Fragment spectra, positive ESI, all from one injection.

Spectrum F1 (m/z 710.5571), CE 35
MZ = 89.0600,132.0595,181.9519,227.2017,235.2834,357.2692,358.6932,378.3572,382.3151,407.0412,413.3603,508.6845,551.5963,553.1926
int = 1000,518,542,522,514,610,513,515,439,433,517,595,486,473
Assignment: Best ion formula, uncertain: C41H76NO8+. Some main peaks are unassigned, so the spectrum may be mixed. RT 4.0 min.

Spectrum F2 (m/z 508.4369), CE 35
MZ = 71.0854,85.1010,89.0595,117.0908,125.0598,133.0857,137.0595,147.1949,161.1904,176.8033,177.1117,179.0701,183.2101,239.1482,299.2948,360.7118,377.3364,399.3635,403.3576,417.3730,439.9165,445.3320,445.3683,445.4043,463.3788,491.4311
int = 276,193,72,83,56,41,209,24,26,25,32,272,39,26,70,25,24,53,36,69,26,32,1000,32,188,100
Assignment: Best ion formula, uncertain: C31H58NO4+. Confidence 0.62. The spectrum may be mixed. RT 4.1 min.
Fragment ions: 71.0854: C5H11+; 85.1010: C6H13+; 117.0908: C6H13O2+; 125.0598: C7H9O2+; 137.0595: C8H9O2+; 179.0701: C10H11O3+; 299.2948: C19H39O2+; 399.3635: C28H47O+ (loss of C3H11NO3); 417.3730: C28H49O2+ (loss of C3H9NO2); 445.3683: C29H49O3+ (loss of C2H9NO); 463.3788: C29H51O4+ (loss of C2H7N)

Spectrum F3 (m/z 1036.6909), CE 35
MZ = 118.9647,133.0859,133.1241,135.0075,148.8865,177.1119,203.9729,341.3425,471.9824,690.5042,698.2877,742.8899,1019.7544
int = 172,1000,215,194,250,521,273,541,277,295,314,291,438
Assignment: Tentatively Surfactin C, CC(C)CCCCCCCCCC1CC(O)=NC(CCC(=O)O)C(O)=NC(CC(C)C)C(O)=NC(CC(C)C)C(O)=NC(C(C)C)C(O)=NC(CC(=O)O)C(O)=NC(CC(C)C)C(O)=NC(CC(C)C)C(=O)O1 or a related isomer (C53H93N7O13, [M+H]+). Confidence 0.56. RT 4.0 min.
Ranked candidates for C53H93N7O13 [M+H]+: Surfactin C, CC(C)CCCCCCCCCC1CC(O)=NC(CCC(=O)O)C(O)=NC(CC(C)C)C(O)=NC(CC(C)C)C(O)=NC(C(C)C)C(O)=NC(CC(=O)O)C(O)=NC(CC(C)C)C(O)=NC(CC(C)C)C(=O)O1: 34%; other: 66%
Fragment ions: 341.3425: C22H45O2+; 690.5042: C39H68N3O7+

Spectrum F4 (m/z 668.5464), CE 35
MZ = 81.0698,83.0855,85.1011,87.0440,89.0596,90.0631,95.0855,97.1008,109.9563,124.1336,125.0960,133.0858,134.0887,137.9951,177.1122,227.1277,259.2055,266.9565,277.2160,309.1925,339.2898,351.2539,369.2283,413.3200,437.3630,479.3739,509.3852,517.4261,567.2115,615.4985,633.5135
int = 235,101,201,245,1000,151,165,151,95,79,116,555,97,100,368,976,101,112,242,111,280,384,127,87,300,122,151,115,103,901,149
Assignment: Best ion formula, uncertain: C39H74NO7+. The spectrum may be mixed. RT 4.0 min.
Fragment ions: 81.0698: C6H9+; 83.0855: C6H11+; 85.1011: C6H13+; 87.0440: C4H7O2+; 95.0855: C7H11+; 97.1008: C7H13+; 125.0960: C8H13O+; 227.1277: C12H19O4+; 259.2055: C18H27O+; 277.2160: C18H29O2+; 309.1925: C17H27NO4+•; 339.2898: C21H39O3+; 351.2539: C21H35O4+; 369.2283: C20H33O6+; 437.3630: C27H49O4+; 479.3739: C29H51O5+ (loss of C10H23NO2); 509.3852: C30H53O6+ (loss of C9H21NO); 615.4985: C39H67O5+ (loss of 2 H2O + NH3)

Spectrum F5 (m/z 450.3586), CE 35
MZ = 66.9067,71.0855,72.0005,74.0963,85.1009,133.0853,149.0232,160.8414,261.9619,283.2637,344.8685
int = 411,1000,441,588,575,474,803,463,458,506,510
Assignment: Best ion formula, uncertain: C27H48NO4+. Confidence 0.70. The spectrum may be mixed. RT 4.1 min.
Fragment ions: 71.0855: C5H11+; 85.1009: C6H13+; 149.0232: C8H5O3+; 283.2637: C18H35O2+ (loss of C9H13NO2)

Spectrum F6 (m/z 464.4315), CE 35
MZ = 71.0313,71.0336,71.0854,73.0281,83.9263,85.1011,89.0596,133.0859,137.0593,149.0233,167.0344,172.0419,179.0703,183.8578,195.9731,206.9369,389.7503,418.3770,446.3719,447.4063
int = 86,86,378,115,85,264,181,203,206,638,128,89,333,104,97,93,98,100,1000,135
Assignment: By mass alone: 133.0859 C6H13O3+, 89.0596 C4H9O2+, 85.1011 C6H13+, 73.0281 C3H5O2+, 71.0854 C5H11+. The spectrum may be mixed. RT 4.1 min.

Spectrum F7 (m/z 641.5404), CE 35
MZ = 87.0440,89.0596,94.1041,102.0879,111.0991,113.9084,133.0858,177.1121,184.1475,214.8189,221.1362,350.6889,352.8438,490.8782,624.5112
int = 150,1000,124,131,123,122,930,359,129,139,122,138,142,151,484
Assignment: Best ion formula, uncertain: C34H74NO9+. The selected precursor is its M+1 isotope peak. Confidence 0.71. RT 4.1 min.

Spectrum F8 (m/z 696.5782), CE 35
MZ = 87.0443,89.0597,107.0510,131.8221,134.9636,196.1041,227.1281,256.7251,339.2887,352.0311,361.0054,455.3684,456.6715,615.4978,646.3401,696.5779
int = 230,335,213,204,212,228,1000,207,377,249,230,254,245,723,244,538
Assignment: Ion C41H78NO7+, likely [M+NH4]+ of C41H74O7; structure open. This scan alone may not settle the call. Confidence 0.76. RT 4.0 min.
Fragment ions: 87.0443: C4H7O2+; 227.1281: C12H19O4+; 339.2887: C21H39O3+; 615.4978: C39H67O5+ (loss of C2H11NO2); 696.5779: C41H78NO7+ (precursor)

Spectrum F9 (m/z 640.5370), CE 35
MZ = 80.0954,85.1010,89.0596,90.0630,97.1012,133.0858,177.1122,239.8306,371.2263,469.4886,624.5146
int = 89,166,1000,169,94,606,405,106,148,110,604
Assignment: Tentatively CCCCCCCCCCCCCCCCCCOCCOCCOCCOCCOCCOCCOCCOCCO or a related isomer (C34H70O9, [M+NH4]+). Class: Organooxygen compounds. Confidence 0.53. RT 4.0 min.
Ranked candidates for C34H70O9 [M+NH4]+: CCCCCCCCCCCCCCCCCCOCCOCCOCCOCCOCCOCCOCCOCCO: 53%; other: 47%
Fragment ions: 85.1010: C6H13+; 97.1012: C7H13+; 371.2263: C16H35O9+

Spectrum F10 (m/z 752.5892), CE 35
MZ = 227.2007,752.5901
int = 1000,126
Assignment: Likely CCCCCCCCCCCC(=O)OCCOCCOCCOCCOCCOCCOCCOCCOC(=O)CCCCCCCCCCC or a close isomer (C40H78O11, [M+NH4]+). Confidence 0.79. RT 4.1 min.
Ranked candidates for C40H78O11 [M+NH4]+: CCCCCCCCCCCC(=O)OCCOCCOCCOCCOCCOCCOCCOCCOC(=O)CCCCCCCCCCC: 79%; other: 21%
Fragment ions: 227.2007: C14H27O2+; 752.5901: C40H82NO11+ (precursor)

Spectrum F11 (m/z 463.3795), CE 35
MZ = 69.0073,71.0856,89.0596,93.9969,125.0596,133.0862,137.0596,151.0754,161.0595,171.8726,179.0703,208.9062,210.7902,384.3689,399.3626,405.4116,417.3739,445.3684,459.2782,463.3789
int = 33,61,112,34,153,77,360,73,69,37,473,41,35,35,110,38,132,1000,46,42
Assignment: Best ion formula, uncertain: C29H51O4+. Confidence 0.67. RT 4.1 min.
Ranked candidates for C29H50O4 [M+H]+: Alpha-Tocospiro A, CC(=O)C1(O)C(C)=C(C)C(=O)C12CCC(C)(CCCC(C)CCCC(C)CCCC(C)C)O2: 16%; CC(=O)C12OC(C)(CCCC(C)CCCC(C)CCCC(C)C)CCC1(O)C(=O)C(C)=C2C: 12%; CC1=C(CCC(C)(O)CCCC(C)CCCC(C)CCCC(C)C)C(=O)C2(C)OC2(C)C1=O: 5%; 6-henicosyl-2,4-dihydroxy-3-methylbenzoic acid, CCCCCCCCCCCCCCCCCCCCCc1cc(O)c(C)c(O)c1C(=O)O: 5%; other: 62%
Fragment ions: 71.0856: C5H11+; 125.0596: C7H9O2+; 137.0596: C8H9O2+; 151.0754: C9H11O2+; 161.0595: C10H9O2+; 179.0703: C10H11O3+; 399.3626: C28H47O+ (loss of CH2O2 + H2O); 417.3739: C28H49O2+ (loss of CH2O2); 445.3684: C29H49O3+ (loss of H2O); 463.3789: C29H51O4+ (precursor)

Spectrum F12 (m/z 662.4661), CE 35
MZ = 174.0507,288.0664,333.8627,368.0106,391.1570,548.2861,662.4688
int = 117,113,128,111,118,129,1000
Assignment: Best ion formula, uncertain: C31H68NO13+. This scan alone may not settle the call. RT 4.0 min.

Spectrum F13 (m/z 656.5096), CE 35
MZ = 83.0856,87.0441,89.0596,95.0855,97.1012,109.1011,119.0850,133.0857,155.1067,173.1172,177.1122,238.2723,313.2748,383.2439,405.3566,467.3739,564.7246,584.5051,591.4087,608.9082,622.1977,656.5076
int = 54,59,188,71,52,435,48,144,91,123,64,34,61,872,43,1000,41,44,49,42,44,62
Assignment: Best ion formula, uncertain: C37H70NO8+. RT 4.0 min.
Fragment ions: 83.0856: C6H11+; 87.0441: C4H7O2+; 95.0855: C7H11+; 97.1012: C7H13+; 109.1011: C8H13+; 119.0850: C9H11+; 155.1067: C9H15O2+; 173.1172: C9H17O3+; 313.2748: C19H37O3+; 383.2439: C21H35O6+; 405.3566: C23H49O5+; 467.3739: C28H51O5+ (loss of C9H19NO3); 656.5076: C37H70NO8+ (precursor)

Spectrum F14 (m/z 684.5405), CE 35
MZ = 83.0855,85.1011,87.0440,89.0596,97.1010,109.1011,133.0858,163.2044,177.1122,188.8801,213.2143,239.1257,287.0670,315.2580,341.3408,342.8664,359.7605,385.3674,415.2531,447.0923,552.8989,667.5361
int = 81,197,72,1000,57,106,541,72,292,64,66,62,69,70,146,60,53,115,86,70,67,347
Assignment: Best ion formula, uncertain: C39H74NO8+. This scan alone may not settle the call. Confidence 0.72. RT 4.0 min.
Fragment ions: 83.0855: C6H11+; 85.1011: C6H13+; 87.0440: C4H7O2+; 97.1010: C7H13+; 109.1011: C8H13+; 341.3408: C22H45O2+; 385.3674: C24H49O3+; 667.5361: C39H73NO7+•

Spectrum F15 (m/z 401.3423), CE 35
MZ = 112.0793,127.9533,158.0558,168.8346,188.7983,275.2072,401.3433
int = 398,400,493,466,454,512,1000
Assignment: Best ion formula, uncertain: C27H45O2+. This scan alone may not settle the call. Some main peaks are unassigned, so the spectrum may be mixed. RT 4.0 min.

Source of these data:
Organism: Homo sapiens
MS platform: Obitrap ID-X Tribrid
Study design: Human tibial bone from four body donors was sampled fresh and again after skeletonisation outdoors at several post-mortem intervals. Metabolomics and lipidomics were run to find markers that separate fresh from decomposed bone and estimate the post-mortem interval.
This injection: time: 2-10 days (fresh, pre-placement); decomposition stage: Fresh; material: tibial bone; method: reversed-phase C18, positive ESI, lipidomics; clinical group: deceased body donor
Data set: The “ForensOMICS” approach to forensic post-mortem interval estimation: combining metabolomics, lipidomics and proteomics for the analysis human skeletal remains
